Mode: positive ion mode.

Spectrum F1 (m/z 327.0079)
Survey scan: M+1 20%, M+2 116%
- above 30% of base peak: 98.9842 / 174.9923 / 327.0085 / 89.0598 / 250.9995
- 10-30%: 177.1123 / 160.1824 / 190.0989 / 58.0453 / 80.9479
Ion formula probably C9H19Cl3O4P+. tR 121 s. Collision energy 21.

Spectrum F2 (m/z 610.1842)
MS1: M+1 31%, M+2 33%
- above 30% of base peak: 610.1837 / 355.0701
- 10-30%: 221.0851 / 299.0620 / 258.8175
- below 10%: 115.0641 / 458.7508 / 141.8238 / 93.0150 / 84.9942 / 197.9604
Reads as siloxane background ion. A better scan would help confirm this. Estimated probability 0.93. tR 121 s. Collision energy 21.

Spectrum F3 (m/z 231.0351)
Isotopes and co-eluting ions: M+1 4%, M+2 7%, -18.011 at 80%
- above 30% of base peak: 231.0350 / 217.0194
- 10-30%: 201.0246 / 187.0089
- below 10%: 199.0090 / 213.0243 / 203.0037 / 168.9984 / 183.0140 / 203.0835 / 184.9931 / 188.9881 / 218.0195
Reads as metal adduct ion. Estimated probability 0.51. tR 121 s. Collision energy 21.

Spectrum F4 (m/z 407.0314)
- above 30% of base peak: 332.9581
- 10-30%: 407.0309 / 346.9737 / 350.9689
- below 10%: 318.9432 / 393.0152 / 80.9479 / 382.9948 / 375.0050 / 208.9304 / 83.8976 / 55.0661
Reads as inorganic or metal-containing ion. Estimated probability 0.80. tR 121 s. Collision energy 21.

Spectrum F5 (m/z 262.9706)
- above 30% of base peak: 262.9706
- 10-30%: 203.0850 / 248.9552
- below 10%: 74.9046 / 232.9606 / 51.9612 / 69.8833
Reads as inorganic or metal-containing ion. A better scan would help confirm this. Estimated probability 0.78. tR 121 s. Collision energy 21.

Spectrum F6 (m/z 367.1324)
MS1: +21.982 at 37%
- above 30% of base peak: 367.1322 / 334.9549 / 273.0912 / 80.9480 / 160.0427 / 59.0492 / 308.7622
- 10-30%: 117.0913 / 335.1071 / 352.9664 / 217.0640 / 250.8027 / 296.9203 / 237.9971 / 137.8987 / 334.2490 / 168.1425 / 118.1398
The ion is C17H23N2O5S+. A better scan would help confirm this. tR 121 s. Collision energy 21.

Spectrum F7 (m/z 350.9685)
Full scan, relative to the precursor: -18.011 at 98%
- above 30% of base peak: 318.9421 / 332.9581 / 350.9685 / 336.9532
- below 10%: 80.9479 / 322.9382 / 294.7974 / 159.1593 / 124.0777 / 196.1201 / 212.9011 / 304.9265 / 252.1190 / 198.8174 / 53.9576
Reads as inorganic or metal-containing ion. Estimated probability 0.80. tR 121 s. Collision energy 21.

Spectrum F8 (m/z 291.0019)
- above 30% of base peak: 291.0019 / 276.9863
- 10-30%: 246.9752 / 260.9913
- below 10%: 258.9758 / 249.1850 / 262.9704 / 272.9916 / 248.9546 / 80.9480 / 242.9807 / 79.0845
Reads as inorganic or metal-containing ion. Estimated probability 0.80. tR 121 s. Collision energy 21.

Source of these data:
Organism: Homo sapiens; human cytomegalovirus
Mass spectrometer: Thermo Orbitrap Exploris 240
Run details: time: 72 hours post infection; strain: primary human foreskin fibroblasts (HFF); method: positive mode, reversed phase C18; treatment: HCMV infection with vehicle (water); material: cultured primary fibroblast cells; dna synthesis inhibtor: H20 Time
Study: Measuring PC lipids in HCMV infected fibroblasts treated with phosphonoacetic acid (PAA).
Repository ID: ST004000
